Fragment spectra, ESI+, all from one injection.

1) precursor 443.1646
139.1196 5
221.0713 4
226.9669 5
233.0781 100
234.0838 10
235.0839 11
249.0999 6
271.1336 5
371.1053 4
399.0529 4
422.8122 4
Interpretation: Ion formula C22H28NaO8+; adduct and structure open. This scan alone may not settle the call. Confidence 0.94. Observed at 2.1 min.
Peaks:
m/z 233.0781 C11H14NaO4+
m/z 235.0839 C9H15O7+

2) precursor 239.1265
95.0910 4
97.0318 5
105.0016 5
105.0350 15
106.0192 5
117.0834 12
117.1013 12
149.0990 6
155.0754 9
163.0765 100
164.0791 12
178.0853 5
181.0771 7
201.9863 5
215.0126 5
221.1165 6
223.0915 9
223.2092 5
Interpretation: Tentative composition C13H19O4+. Confidence 0.60. Observed at 2.2 min.
Peaks:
m/z 105.0350 C7H5O+
m/z 163.0765 C10H11O2+
m/z 221.1165 C13H17O3+

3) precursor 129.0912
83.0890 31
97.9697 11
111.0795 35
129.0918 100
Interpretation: Likely formula C7H12O2 ([M+H]+, ion C7H13O2+). Observed at 2.2 min.

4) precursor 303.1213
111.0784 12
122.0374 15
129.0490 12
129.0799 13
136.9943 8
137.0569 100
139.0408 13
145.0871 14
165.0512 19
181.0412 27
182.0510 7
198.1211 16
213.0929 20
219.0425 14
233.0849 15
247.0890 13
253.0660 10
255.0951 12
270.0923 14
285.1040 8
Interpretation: Ion formula C17H19O5+; adduct and structure open. This scan alone may not settle the call. Much of the strong signal is not assigned to this ion. Observed at 2.2 min.

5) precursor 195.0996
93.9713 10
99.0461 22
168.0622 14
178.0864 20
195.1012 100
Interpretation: Tentative composition C11H15O3+. This scan alone may not settle the call. Observed at 2.2 min.

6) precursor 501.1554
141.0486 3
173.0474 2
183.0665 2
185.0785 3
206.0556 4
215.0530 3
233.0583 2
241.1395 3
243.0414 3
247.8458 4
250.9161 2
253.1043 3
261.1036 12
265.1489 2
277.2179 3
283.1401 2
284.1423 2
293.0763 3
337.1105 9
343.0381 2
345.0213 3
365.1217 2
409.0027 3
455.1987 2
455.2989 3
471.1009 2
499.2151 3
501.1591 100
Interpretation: Tentative composition C20H30NaO13+. Another ion of the same compound would help confirm this. Observed at 2.2 min.

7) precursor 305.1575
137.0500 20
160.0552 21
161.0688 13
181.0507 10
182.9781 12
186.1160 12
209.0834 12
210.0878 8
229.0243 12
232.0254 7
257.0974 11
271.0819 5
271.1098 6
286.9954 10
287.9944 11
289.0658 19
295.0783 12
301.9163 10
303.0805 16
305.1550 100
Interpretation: Tentative composition C12H26NaO7+. Another ion of the same compound would help confirm this. Observed at 2.2 min.

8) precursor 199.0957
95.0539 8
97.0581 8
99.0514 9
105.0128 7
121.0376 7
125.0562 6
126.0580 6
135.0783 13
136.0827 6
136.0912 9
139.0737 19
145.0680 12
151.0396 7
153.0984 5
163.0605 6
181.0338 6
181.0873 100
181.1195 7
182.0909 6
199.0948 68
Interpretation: Likely formula C10H14O4 ([M+H]+, ion C10H15O4+). Confidence 0.72. Observed at 2.2 min.
Peaks:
m/z 139.0737 C8H11O2+
m/z 151.0396 C8H7O3+
m/z 181.0873 C10H13O3+
m/z 199.0948 C10H15O4+ (precursor)

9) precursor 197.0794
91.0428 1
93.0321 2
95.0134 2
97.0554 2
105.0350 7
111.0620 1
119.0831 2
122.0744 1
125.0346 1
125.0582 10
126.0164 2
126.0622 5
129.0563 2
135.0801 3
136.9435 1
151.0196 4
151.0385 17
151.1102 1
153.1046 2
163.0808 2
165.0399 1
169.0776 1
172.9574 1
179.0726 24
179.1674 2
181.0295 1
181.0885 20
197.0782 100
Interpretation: Precursor loses C2H6O to 151.0385. By mass alone: 95.0134 C5H3O2+. No confident formula. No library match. Observed at 2.2 min.

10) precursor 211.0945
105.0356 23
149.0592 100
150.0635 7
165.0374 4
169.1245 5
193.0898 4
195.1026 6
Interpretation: [M+H]+ of C11H14O4, probably 2-(2-Hydroxyethoxy)ethyl benzoate, O=C(OCCOCCO)c1ccccc1. Class: Benzene and substituted derivatives. This scan alone may not settle the call. Confidence 0.76. Observed at 2.2 min.
Peaks:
m/z 149.0592 C9H9O2+ (*CCOC(=O)c1ccccc1)
Possible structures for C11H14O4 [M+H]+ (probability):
2-(2-Hydroxyethoxy)ethyl benzoate, O=C(OCCOCCO)c1ccccc1: 76%
none of these: 24%

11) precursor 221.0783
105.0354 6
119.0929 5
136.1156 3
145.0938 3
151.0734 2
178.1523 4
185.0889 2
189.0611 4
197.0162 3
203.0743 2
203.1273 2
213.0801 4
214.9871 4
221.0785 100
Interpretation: Tentative composition C10H14NaO4+. Another ion of the same compound would help confirm this. Observed at 2.2 min.

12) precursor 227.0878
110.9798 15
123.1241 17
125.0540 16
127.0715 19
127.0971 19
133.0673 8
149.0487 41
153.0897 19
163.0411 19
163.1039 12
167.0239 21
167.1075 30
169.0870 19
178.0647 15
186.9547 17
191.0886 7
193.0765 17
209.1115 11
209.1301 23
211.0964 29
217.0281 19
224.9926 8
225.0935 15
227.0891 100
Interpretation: Tentative composition C9H16NaO5+. Another ion of the same compound would help confirm this. Observed at 2.2 min.

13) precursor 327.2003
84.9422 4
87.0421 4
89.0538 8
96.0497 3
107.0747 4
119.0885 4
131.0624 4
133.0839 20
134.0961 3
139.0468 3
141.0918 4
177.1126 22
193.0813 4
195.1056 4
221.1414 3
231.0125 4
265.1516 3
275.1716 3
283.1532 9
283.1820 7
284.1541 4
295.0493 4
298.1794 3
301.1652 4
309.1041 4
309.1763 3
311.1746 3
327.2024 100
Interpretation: Ion formula C14H31O8+; adduct and structure open. This scan alone may not settle the call. Observed at 2.3 min.

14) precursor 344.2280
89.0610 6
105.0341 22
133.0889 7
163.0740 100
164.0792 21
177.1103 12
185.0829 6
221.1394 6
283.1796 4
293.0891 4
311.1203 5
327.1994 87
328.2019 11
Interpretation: [M+NH4]+ of C14H30O8, probably heptaethylene glycol, OCCOCCOCCOCCOCCOCCOCCO. Class: Organooxygen compounds. Confidence 0.89. Observed at 2.3 min.
Peaks:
m/z 89.0610 C4H9O2+ (*CCOCCO)
m/z 105.0341 C7H5O+
m/z 163.0740 C10H11O2+
m/z 177.1103 C8H17O4+ (*CCOCCOCCOCCO)
m/z 327.1994 C14H31O8+
Possible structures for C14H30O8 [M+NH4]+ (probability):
heptaethylene glycol, OCCOCCOCCOCCOCCOCCOCCO: 89%
none of these: 11%

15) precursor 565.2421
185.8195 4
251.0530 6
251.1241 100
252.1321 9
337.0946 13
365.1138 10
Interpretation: Tentative composition C31H32F3N4O3+. Confidence 0.58. Observed at 2.3 min.
Possible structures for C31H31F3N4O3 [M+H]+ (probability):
Cc1nc2ccc(-c3cc(C)c4c(c3)CN(C(=O)N3CCC(O)(c5ccc(C(F)(F)F)cc5)CC3)CCO4)cc2[nH]1: 20%
none of these: 80%

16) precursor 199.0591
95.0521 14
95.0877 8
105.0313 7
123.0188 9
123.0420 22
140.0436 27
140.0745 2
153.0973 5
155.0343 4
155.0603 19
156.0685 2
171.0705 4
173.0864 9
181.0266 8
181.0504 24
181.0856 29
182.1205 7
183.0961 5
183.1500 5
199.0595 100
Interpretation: Likely formula C9H10O5 ([M+H]+, ion C9H11O5+). Observed at 2.3 min.

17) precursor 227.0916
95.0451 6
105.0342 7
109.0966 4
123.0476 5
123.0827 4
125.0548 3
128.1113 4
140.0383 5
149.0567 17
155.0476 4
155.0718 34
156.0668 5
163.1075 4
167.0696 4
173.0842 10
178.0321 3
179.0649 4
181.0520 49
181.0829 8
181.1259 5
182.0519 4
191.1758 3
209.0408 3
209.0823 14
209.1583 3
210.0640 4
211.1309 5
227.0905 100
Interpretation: Likely formula C11H14O5 ([M+H]+, ion C11H15O5+). Observed at 2.4 min.

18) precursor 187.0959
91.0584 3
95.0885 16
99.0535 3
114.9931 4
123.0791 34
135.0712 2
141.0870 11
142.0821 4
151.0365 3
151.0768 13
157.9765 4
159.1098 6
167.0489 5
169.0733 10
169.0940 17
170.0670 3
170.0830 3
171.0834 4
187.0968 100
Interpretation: Likely formula C9H14O4 ([M+H]+, ion C9H15O4+). Observed at 2.4 min.

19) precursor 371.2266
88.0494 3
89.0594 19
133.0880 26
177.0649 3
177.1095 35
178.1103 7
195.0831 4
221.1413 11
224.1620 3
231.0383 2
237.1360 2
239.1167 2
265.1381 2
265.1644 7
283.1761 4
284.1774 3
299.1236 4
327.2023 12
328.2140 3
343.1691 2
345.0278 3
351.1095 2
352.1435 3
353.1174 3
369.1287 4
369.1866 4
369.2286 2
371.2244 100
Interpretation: Ion formula C16H35O9+; adduct and structure open. Observed at 2.4 min.

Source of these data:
Sample origin: Homo sapiens
Mass spectrometer: maXis
Study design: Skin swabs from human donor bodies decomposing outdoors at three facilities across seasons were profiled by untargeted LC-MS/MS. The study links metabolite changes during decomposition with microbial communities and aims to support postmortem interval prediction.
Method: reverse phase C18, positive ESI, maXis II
Extract: 80% methanol
Clinical group: deceased
Material: skin swab
Treatment: decomposition of donor body outdoors
Data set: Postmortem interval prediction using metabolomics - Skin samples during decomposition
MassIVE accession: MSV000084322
